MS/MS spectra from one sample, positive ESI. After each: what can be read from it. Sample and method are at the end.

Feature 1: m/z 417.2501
318.1811 ... 136 C17H24N3O3+ loss of C5H9NO / 301.1545 ... 130 C17H21N2O3+ / 286.1561 ... 249 / 274.1266 ... 123 / 272.1759 ... 104 C16H22N3O+ / 258.1604 ... 308 C15H20N3O+ / 213.1605 ... 125 C11H21N2O2+ / 205.0971 ... 272 C11H13N2O2+ / 188.0706 ... 445 C11H10NO2+ / 187.0867 ... 236 C11H11N2O+ / 185.1649 ... 488 C10H21N2O+ / 170.0598 ... 86 C11H8NO+ / 159.0920 ... 444 C10H11N2+ / 132.0811 ... 184 C9H10N+ / 127.0866 ... 672 C6H11N2O+ / 86.0965 ... 999 C5H12N+ / 72.0811 ... 847 C4H10N+ / 70.0656 ... 203 C4H8N+
Result: [M+H]+ of C22H32N4O4; a weak lead is CC(C)CC(NC(=O)C(N)C(C)C)C(=O)NC(Cc1c[nH]c2ccccc12)C(=O)O or something close to it. Class: Polypeptides. It comes off at 3.3 min.
Candidates for C22H32N4O4 [M+H]+, with the chance of each: 0.14 CC(C)CC(NC(=O)C(N)C(C)C)C(=O)NC(Cc1c[nH]c2ccccc12)C(=O)O; 0.05 CCC(C)C(NC(=O)C(N)C(C)C)C(=O)NC(Cc1c[nH]c2ccccc12)C(=O)O; 0.81 none of these

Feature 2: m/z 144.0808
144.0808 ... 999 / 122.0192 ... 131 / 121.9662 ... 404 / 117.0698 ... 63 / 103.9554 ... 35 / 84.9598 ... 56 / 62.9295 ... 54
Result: Composition C10H10N+; not identified further. This ion alone may not settle the call. It comes off at 3.3 min.

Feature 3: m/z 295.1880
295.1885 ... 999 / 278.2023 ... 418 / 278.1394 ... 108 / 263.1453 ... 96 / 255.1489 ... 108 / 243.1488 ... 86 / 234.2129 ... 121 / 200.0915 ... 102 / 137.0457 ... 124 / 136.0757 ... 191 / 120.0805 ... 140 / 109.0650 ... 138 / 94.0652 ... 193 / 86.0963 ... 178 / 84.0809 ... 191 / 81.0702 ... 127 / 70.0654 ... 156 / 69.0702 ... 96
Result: Fragments with one fitting formula: 137.0457 C5H5N4O+, 120.0805 C8H10N+, 94.0652 C6H8N+, 86.0963 C5H12N+, 84.0809 C5H10N+, 81.0702 C6H9+, 70.0654 C4H8N+, 69.0702 C5H9+. Often a marker: 120.0805 (phenylalanine immonium), 86.0963 (leucine or isoleucine immonium), 84.0809 (lysine or pipecolate immonium); isomers are possible. It comes off at 3.4 min.

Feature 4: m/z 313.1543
313.1535 ... 999 C18H21N2O3+ precursor / 285.1598 ... 47 C17H21N2O2+ loss of CO / 256.1349 ... 42 / 249.1635 ... 36 / 215.1181 ... 402 C13H15N2O+ loss of C5H6O2 / 200.0932 ... 87 / 199.0859 ... 98 C12H11N2O+ / 197.1069 ... 83 C13H13N2+ / 160.0759 ... 38 C10H10NO+ / 148.0760 ... 36 C9H10NO+ / 144.0802 ... 71 C10H10N+ / 120.0807 ... 69 C8H10N+ / 94.0652 ... 63 C6H8N+ / 91.0545 ... 34 C7H7+ / 86.0966 ... 261 C5H12N+ / 84.0443 ... 38 C4H6NO+ / 71.0495 ... 315 C4H7O+ / 70.0655 ... 61 C4H8N+
Result: Likely formula C18H20N2O3 ([M+H]+, ion C18H21N2O3+). It comes off at 3.4 min.

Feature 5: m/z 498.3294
355.2700 ... 99 C18H35N4O3+ / 270.1815 ... 319 C13H24N3O3+ / 229.1551 ... 160 C11H21N2O3+ / 220.0975 ... 105 C12H14NO3+ / 215.1392 ... 799 C10H19N2O3+ / 214.1074 ... 91 C10H16NO4+ / 213.1597 ... 100 C11H21N2O2+ / 200.0910 ... 154 C9H14NO4+ / 185.1649 ... 104 C10H21N2O+ / 171.1127 ... 210 C8H15N2O2+ / 143.1183 ... 187 C7H15N2O+ / 116.0707 ... 155 C5H10NO2+ / 110.0714 ... 95 C5H8N3+ / 94.0650 ... 87 C6H8N+ / 86.0966 ... 999 C5H12N+ / 84.0810 ... 94 C5H10N+ / 72.0812 ... 359 C4H10N+ / 70.0654 ... 736 C4H8N+
Result: Best ion formula, uncertain: C24H44N5O6+. It comes off at 3.4 min.

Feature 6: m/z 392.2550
279.1703 ... 83 C15H23N2O3+ / 257.1659 ... 74 C16H21N2O+ / 245.1656 ... 76 C15H21N2O+ / 244.1571 ... 40 / 243.1494 ... 77 C15H19N2O+ / 233.1648 ... 81 C14H21N2O+ / 227.1753 ... 102 C12H23N2O2+ / 199.1804 ... 330 C11H23N2O+ / 166.0866 ... 36 / 148.0757 ... 217 C9H10NO+ / 120.0808 ... 188 C8H10N+ / 86.0965 ... 999 C5H12N+
Result: [M+H]+ of C21H33N3O4; a weak lead is Leu-Ile-Phe, CCC(C)C(NC(=O)C(N)CC(C)C)C(=O)NC(Cc1ccccc1)C(=O)O or something close to it. It comes off at 3.4 min.
Candidates for C21H33N3O4 [M+H]+, with the chance of each: 0.14 Leu-Leu-Phe, CC(C)CC(N)C(=O)NC(CC(C)C)C(=O)NC(Cc1ccccc1)C(=O)O; 0.05 Ile-Leu-Phe, CCC(C)C(N)C(=O)NC(CC(C)C)C(=O)NC(Cc1ccccc1)C(=O)O; 0.04 Ile-Ile-Phe, CCC(C)C(N)C(=O)NC(C(=O)NC(Cc1ccccc1)C(=O)O)C(C)CC; 0.03 Leu-Ile-Phe, CCC(C)C(NC(=O)C(N)CC(C)C)C(=O)NC(Cc1ccccc1)C(=O)O; 0.74 none of these

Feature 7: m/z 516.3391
367.2362 ... 176 / 339.2387 ... 106 / 272.1606 ... 275 C12H22N3O4+ / 254.1499 ... 472 C12H20N3O3+ / 245.1866 ... 109 C12H25N2O3+ / 226.1554 ... 52 C11H20N3O2+ / 215.1393 ... 213 C10H19N2O3+ / 187.1441 ... 457 C9H19N2O2+ / 171.1128 ... 328 C8H15N2O2+ / 169.1333 ... 74 C9H17N2O+ / 157.1340 ... 57 C8H17N2O+ / 143.1180 ... 503 C7H15N2O+ / 120.0810 ... 61 C8H10N+ / 101.0714 ... 58 C4H9N2O+ / 86.0966 ... 999 C5H12N+ / 74.0602 ... 171 C3H8NO+ / 72.0812 ... 73 C4H10N+ / 70.0655 ... 118 C4H8N+
Result: Likely formula C24H45N5O7 ([M+H]+, ion C24H46N5O7+). It comes off at 3.4 min.

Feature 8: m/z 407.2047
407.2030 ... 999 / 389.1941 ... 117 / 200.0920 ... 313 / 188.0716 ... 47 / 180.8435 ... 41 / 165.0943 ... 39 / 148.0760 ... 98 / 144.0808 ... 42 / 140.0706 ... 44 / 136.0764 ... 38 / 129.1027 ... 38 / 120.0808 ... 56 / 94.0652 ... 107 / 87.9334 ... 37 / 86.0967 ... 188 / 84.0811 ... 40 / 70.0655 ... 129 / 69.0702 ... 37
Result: Losses from the precursor: H2O to 389.1941. Fragments with one fitting formula: 144.0808 C10H10N+, 140.0706 C7H10NO2+, 129.1027 C6H13N2O+, 120.0808 C8H10N+, 94.0652 C6H8N+, 86.0967 C5H12N+, 84.0811 C5H10N+, 70.0655 C4H8N+, 69.0702 C5H9+. Often a marker: 120.0808 (phenylalanine immonium), 86.0967 (leucine or isoleucine immonium), 70.0655 (proline immonium); isomers are possible. It comes off at 3.4 min.

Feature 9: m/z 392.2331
392.2368 ... 146 C24H30N3O2+ precursor / 261.1598 ... 110 C15H21N2O2+ / 257.1647 ... 133 C16H21N2O+ / 245.1649 ... 330 C15H21N2O+ / 244.1571 ... 131 C15H20N2O+• / 243.1497 ... 250 C15H19N2O+ / 233.1651 ... 544 C14H21N2O+ / 148.0758 ... 999 C9H10NO+ / 120.0809 ... 747 C8H10N+ / 86.0966 ... 661 C5H12N+ / 70.0655 ... 56 C4H8N+
Result: Best ion formula, uncertain: C24H30N3O2+. It comes off at 3.5 min.

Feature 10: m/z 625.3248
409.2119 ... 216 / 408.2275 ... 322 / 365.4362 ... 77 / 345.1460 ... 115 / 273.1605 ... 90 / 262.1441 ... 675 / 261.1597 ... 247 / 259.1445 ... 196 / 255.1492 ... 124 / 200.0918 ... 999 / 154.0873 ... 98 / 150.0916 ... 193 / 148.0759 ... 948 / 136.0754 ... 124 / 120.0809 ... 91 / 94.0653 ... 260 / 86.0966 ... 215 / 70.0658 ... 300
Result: Fragments with one fitting formula: 150.0916 C9H12NO+, 136.0754 C8H10NO+, 120.0809 C8H10N+, 94.0653 C6H8N+, 86.0966 C5H12N+. Often a marker: 86.0966 (leucine or isoleucine immonium); isomers are possible. It comes off at 3.5 min.

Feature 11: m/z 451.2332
451.2289 ... 163 C25H31N4O4+ precursor / 323.7003 ... 37 / 247.1443 ... 160 C14H19N2O2+ / 224.1733 ... 40 / 219.1495 ... 632 C13H19N2O+ / 205.0972 ... 239 C11H13N2O2+ / 199.1828 ... 37 / 188.0710 ... 484 C11H10NO2+ / 159.0917 ... 108 C10H11N2+ / 146.0603 ... 80 C9H8NO+ / 120.0810 ... 999 C8H10N+ / 94.0655 ... 47 C6H8N+ / 87.1000 ... 49 / 86.0966 ... 363 C5H12N+ / 84.0811 ... 58 C5H10N+ / 84.0445 ... 54 C4H6NO+ / 72.0812 ... 426 C4H10N+ / 70.0656 ... 165 C4H8N+
Result: [M+H]+ of C25H30N4O4; a weak lead is CC(C)C(N)C(=O)NC(Cc1ccccc1)C(=O)NC(Cc1c[nH]c2ccccc12)C(=O)O or something close to it. It comes off at 3.5 min.
Candidates for C25H30N4O4 [M+H]+, with the chance of each: 0.63 CC(C)C(N)C(=O)NC(Cc1ccccc1)C(=O)NC(Cc1c[nH]c2ccccc12)C(=O)O; 0.13 CC(C)C(NC(=O)C(N)Cc1ccccc1)C(=O)NC(Cc1c[nH]c2ccccc12)C(=O)O; 0.24 none of these

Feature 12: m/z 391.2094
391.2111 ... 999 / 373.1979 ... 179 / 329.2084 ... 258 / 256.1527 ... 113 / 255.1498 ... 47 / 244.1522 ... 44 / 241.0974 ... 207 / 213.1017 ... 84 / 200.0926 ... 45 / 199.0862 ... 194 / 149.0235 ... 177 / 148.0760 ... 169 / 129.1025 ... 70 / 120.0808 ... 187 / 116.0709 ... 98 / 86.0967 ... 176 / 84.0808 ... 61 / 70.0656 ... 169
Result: Losses from the precursor: H2O to 373.1979. Ranked ion formulas (unconfirmed): C18H27N6O4+, score 0.71. The first would be C18H26N6O4 as [M+H]+. If C18H27N6O4+: main product ions: 373.1979 C18H25N6O3+, 329.2084 C17H25N6O+, 255.1498 C16H19N2O+, 241.0974 C14H13N2O2+, 213.1017 C13H13N2O+, 199.0862 C12H11N2O+, 149.0235 C8H5O3+, 148.0760 C9H10NO+, 129.1025 C6H13N2O+, 120.0808 C8H10N+, 116.0709 C5H10NO2+, 86.0967 C5H12N+, 84.0808 C5H10N+, 70.0656 C4H8N+. It comes off at 3.5 min.

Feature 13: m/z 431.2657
227.1757 ... 139 C12H23N2O2+ / 205.0976 ... 177 C11H13N2O2+ / 200.0919 ... 62 C9H14NO4+ / 199.1807 ... 461 C11H23N2O+ / 188.0709 ... 351 C11H10NO2+ / 159.0919 ... 49 C10H11N2+ / 146.0606 ... 42 C9H8NO+ / 120.0808 ... 59 C8H10N+ / 94.0651 ... 37 / 86.0966 ... 999 C5H12N+ / 84.0810 ... 35 / 72.0813 ... 35 / 70.0655 ... 75 C4H8N+ / 69.0702 ... 47 C5H9+
Result: Likely formula C23H34N4O4 ([M+H]+, ion C23H35N4O4+). It comes off at 3.5 min.
Candidates for C23H34N4O4 [M+H]+, with the chance of each: 0.17 CC(C)CC(N)C(=O)NC(CC(C)C)C(=O)NC(Cc1c[nH]c2ccccc12)C(=O)O; 0.12 CCC(C)C(N)C(=O)NC(CC(C)C)C(=O)NC(Cc1c[nH]c2ccccc12)C(=O)O; 0.10 CCC(C)C(NC(=O)C(N)CC(C)C)C(=O)NC(Cc1c[nH]c2ccccc12)C(=O)O; 0.08 CCC(C)C(N)C(=O)NC(C(=O)NC(Cc1c[nH]c2ccccc12)C(=O)O)C(C)CC; 0.53 none of these

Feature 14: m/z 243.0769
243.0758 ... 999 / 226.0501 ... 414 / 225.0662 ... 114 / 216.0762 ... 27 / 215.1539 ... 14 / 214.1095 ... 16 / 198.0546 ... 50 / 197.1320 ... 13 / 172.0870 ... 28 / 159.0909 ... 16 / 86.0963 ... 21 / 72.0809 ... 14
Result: Losses from the precursor: NH3 to 226.0501, H2O to 225.0662, CH3NO to 198.0546. Ranked ion formulas (unconfirmed): C13H11N2O3+, score 0.96. The first would be C13H10N2O3 as [M+H]+. If C13H11N2O3+: main product ions: 226.0501 C13H8NO3+, 225.0662 C13H9N2O2+, 198.0546 C12H8NO2+. It comes off at 3.5 min.

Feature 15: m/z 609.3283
393.2181 ... 173 C24H29N2O3+ / 392.2336 ... 62 C24H30N3O2+ / 344.1732 ... 156 C19H24N2O4+• / 343.1669 ... 62 / 269.1662 ... 148 / 258.1482 ... 103 C16H20NO2+ / 257.1648 ... 64 C16H21N2O+ / 245.1651 ... 81 C15H21N2O+ / 243.1500 ... 81 C15H19N2O+ / 200.0919 ... 999 C9H14NO4+ / 154.0862 ... 144 C8H12NO2+ / 148.0758 ... 783 C9H10NO+ / 136.0760 ... 85 C8H10NO+ / 120.0811 ... 76 C8H10N+ / 94.0654 ... 215 C6H8N+ / 86.0965 ... 124 C5H12N+ / 72.0812 ... 91 C4H10N+ / 70.0656 ... 156 C4H8N+
Result: Best ion formula, uncertain: C33H45N4O7+. Class: Tetrapyrroles and derivatives. A better scan would help confirm this. It comes off at 3.5 min.

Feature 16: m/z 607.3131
408.2285 ... 330 C24H30N3O3+ / 390.2179 ... 270 C24H28N3O2+ / 345.1448 ... 146 C18H21N2O5+ / 273.1603 ... 235 C16H21N2O2+ / 261.1607 ... 103 C15H21N2O2+ / 257.1646 ... 54 C16H21N2O+ / 255.1490 ... 193 C16H19N2O+ / 245.1650 ... 57 C15H21N2O+ / 243.1494 ... 116 C15H19N2O+ / 200.0919 ... 999 C9H14NO4+ / 198.0764 ... 103 C9H12NO4+ / 154.0864 ... 136 C8H12NO2+ / 148.0758 ... 513 C9H10NO+ / 140.0706 ... 65 C7H10NO2+ / 136.0759 ... 97 C8H10NO+ / 120.0814 ... 45 C8H10N+ / 94.0652 ... 272 C6H8N+ / 86.0966 ... 95 C5H12N+
Result: [M+H]+ of C33H42N4O7; a weak lead is C=CC1=C(C)C(Cc2[nH]c(Cc3[nH]c(C=C4NC(=O)C(C)C4CC)c(C)c3CC(O)C(=O)O)c(CCC(=O)O)c2C)NC1=O or something close to it. Class: Tetrapyrroles and derivatives. It comes off at 3.5 min.

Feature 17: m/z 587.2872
587.2849 ... 270 C33H39N4O6+ precursor / 388.2019 ... 577 C24H26N3O2+ / 345.1447 ... 179 C18H21N2O5+ / 343.1260 ... 96 / 299.1384 ... 188 C17H19N2O3+ / 255.1496 ... 328 C16H19N2O+ / 254.1407 ... 140 C16H18N2O+• / 253.1335 ... 999 C16H17N2O+ / 243.1506 ... 94 / 241.1336 ... 122 C15H17N2O+ / 227.1765 ... 92 / 200.0916 ... 178 C9H14NO4+ / 199.1805 ... 70 C11H23N2O+ / 148.0758 ... 195 C9H10NO+ / 94.0651 ... 154 C6H8N+ / 86.0967 ... 355 C5H12N+ / 72.0812 ... 118 C4H10N+ / 70.0655 ... 101 C4H8N+
Result: Likely formula C33H38N4O6 ([M+H]+, ion C33H39N4O6+). It comes off at 3.6 min.

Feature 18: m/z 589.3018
589.3011 ... 56 C33H41N4O6+ precursor / 390.2177 ... 372 C24H28N3O2+ / 345.1447 ... 651 C18H21N2O5+ / 299.1395 ... 120 C17H19N2O3+ / 257.1647 ... 175 C16H21N2O+ / 255.1489 ... 442 C16H19N2O+ / 243.1494 ... 364 C15H19N2O+ / 241.1326 ... 66 / 200.0918 ... 824 C9H14NO4+ / 198.0760 ... 319 C9H12NO4+ / 170.0815 ... 111 C8H12NO3+ / 154.0866 ... 152 C8H12NO2+ / 148.0757 ... 999 C9H10NO+ / 136.0757 ... 107 C8H10NO+ / 120.0812 ... 102 C8H10N+ / 94.0651 ... 215 C6H8N+ / 86.0967 ... 174 C5H12N+ / 70.0657 ... 64 C4H8N+
Result: [M+H]+ of C33H40N4O6; a weak lead is C=CC1=C(C)C(=O)NC1Cc1[nH]c(Cc2[nH]c3c(c2C)C(=O)CC3=C2NC(C(=O)O)C(C)C2CCC(=O)O)c(CC)c1C or something close to it. Class: Tetrapyrroles and derivatives. It comes off at 3.6 min.
Candidates for C33H40N4O6 [M+H]+, with the chance of each: 0.22 C=CC1=C(C)C(=O)NC1Cc1[nH]c(Cc2[nH]c3c(c2C)C(=O)CC3=C2NC(C(=O)O)C(C)C2CCC(=O)O)c(CC)c1C; 0.04 C=CC1=C(C)C(=O)NC1Cc1[nH]c(Cc2[nH]c3c(c2C)C(=O)CC3=C2NC(CC(=O)O)C(C)C2CC(=O)O)c(CC)c1C; 0.74 none of these

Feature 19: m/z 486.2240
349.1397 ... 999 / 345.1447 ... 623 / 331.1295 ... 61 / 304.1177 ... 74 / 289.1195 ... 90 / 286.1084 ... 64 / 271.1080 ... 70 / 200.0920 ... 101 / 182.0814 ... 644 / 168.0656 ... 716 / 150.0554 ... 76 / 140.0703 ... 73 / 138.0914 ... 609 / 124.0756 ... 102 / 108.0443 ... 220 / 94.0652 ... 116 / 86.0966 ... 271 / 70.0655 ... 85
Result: Ranked ion formulas (unconfirmed): C25H32N3O7+, score 0.51. The first would be C25H31N3O7 as [M+H]+. If C25H32N3O7+: peaks explained: 349.1397 C17H21N2O6+, 345.1447 C18H21N2O5+, 331.1295 C17H19N2O5+, 304.1177 C16H18NO5+, 289.1195 C15H17N2O4+, 286.1084 C16H16NO4+, 271.1080 C15H15N2O3+, 200.0920 C9H14NO4+, 182.0814 C9H12NO3+, 168.0656 C8H10NO3+, 150.0554 C8H8NO2+, 140.0703 C7H10NO2+, 138.0914 C8H12NO+, 124.0756 C7H10NO+, 108.0443 C6H6NO+, 94.0652 C6H8N+, 86.0966 C5H12N+, 70.0655 C4H8N+. It comes off at 3.6 min.

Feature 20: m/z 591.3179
392.2339 ... 120 C24H30N3O2+ / 257.1652 ... 65 C16H21N2O+ / 245.1653 ... 156 C15H21N2O+ / 244.1572 ... 53 / 243.1494 ... 148 C15H19N2O+ / 200.0919 ... 999 C9H14NO4+ / 154.0864 ... 77 C8H12NO2+ / 148.0758 ... 746 C9H10NO+ / 140.0709 ... 32 / 136.0759 ... 50 C8H10NO+ / 94.0652 ... 172 C6H8N+
Result: Likely formula C33H42N4O6 ([M+H]+, ion C33H43N4O6+). Class: Tetrapyrroles and derivatives. It comes off at 3.6 min.

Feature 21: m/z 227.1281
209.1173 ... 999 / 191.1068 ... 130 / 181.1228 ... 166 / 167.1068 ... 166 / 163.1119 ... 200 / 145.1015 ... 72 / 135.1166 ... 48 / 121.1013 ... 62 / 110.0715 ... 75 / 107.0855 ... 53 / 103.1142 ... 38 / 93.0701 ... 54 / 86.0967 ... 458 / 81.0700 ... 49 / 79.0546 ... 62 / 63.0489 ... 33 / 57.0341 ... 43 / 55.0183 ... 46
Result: Losses from the precursor: H2O to 209.1173, CH2O2 to 181.1228, C2H4O2 to 167.1068, CH2O2 + H2O to 163.1119. Fragments with one fitting formula: 163.1119 C11H15O+, 121.1013 C9H13+, 110.0715 C5H8N3+, 107.0855 C8H11+, 93.0701 C7H9+, 86.0967 C5H12N+, 79.0546 C6H7+. Often a marker: 86.0967 (leucine or isoleucine immonium); isomers are possible. It comes off at 3.6 min.

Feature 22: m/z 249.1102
249.1092 ... 999 C12H18NaO4+ precursor / 232.2064 ... 145 / 231.1378 ... 100 / 231.0996 ... 164 C12H16NaO3+ loss of H2O / 189.1279 ... 208 / 161.0967 ... 120 C11H13O+ loss of CH5NaO3 / 135.0801 ... 137 C9H11O+ / 129.0698 ... 181 C10H9+ / 121.1010 ... 198 C9H13+ / 119.0854 ... 172 C9H11+ / 109.0647 ... 110 C7H9O+ / 107.0858 ... 167 C8H11+ / 105.0699 ... 158 C8H9+ / 95.0860 ... 104 C7H11+ / 95.0491 ... 134 C6H7O+ / 93.0699 ... 237 C7H9+ / 91.0542 ... 126 C7H7+ / 81.0700 ... 215 C6H9+
Result: Likely formula C12H18O4 ([M+Na]+, ion C12H18NaO4+). A better scan would help confirm this. It comes off at 3.6 min.

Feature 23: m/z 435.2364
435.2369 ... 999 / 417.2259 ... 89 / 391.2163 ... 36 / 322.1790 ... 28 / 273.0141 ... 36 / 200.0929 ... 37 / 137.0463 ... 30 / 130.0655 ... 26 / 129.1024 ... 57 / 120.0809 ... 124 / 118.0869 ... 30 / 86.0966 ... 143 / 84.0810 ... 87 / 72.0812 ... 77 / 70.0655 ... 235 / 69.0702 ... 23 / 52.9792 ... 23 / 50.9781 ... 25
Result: Losses from the precursor: H2O to 417.2259. Fragments with one fitting formula: 130.0655 C9H8N+, 129.1024 C6H13N2O+, 120.0809 C8H10N+, 118.0869 C5H12NO2+, 86.0966 C5H12N+, 84.0810 C5H10N+, 72.0812 C4H10N+, 70.0655 C4H8N+, 69.0702 C5H9+. Often a marker: 120.0809 (phenylalanine immonium), 86.0966 (leucine or isoleucine immonium), 84.0810 (lysine or pipecolate immonium); isomers are possible. Ranked ion formulas (unconfirmed): C23H32N4NaO3+, score 0.10. It comes off at 3.6 min.

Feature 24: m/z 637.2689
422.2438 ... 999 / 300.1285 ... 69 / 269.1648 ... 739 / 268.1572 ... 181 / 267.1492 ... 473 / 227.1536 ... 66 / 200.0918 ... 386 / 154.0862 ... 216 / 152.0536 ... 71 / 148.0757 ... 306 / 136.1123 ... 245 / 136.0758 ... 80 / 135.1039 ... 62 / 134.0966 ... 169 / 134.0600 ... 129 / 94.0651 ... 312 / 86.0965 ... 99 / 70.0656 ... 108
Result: Fragments with one fitting formula: 154.0862 C8H12NO2+, 136.1123 C9H14N+, 136.0758 C8H10NO+, 134.0966 C9H12N+, 94.0651 C6H8N+, 86.0965 C5H12N+, 70.0656 C4H8N+. Ranked ion formulas (unconfirmed): C33H41N4O7S+, score 0.08. It comes off at 3.6 min.

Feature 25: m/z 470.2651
470.2649 ... 762 C26H36N3O5+ precursor / 346.1802 ... 31 / 345.1811 ... 999 C19H25N2O4+ / 344.1748 ... 39 / 303.1704 ... 35 / 285.1595 ... 81 C17H21N2O2+ / 200.0916 ... 65 C9H14NO4+ / 180.1022 ... 109 C10H14NO2+ / 178.0861 ... 60 C10H12NO2+ / 166.0864 ... 252 C9H12NO2+ / 152.0702 ... 47 C8H10NO2+ / 148.0755 ... 34 / 126.0914 ... 134 C7H12NO+ / 124.0755 ... 36 / 94.0651 ... 30 / 86.0965 ... 42 C5H12N+ / 83.0857 ... 136 C6H11+ / 55.0548 ... 59 C4H7+
Result: Best ion formula, uncertain: C26H36N3O5+. May be an in-source fragment. It comes off at 3.7 min.

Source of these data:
Source given for the study: environmental samples
Mass spectrometer: Q Exactive
Sample: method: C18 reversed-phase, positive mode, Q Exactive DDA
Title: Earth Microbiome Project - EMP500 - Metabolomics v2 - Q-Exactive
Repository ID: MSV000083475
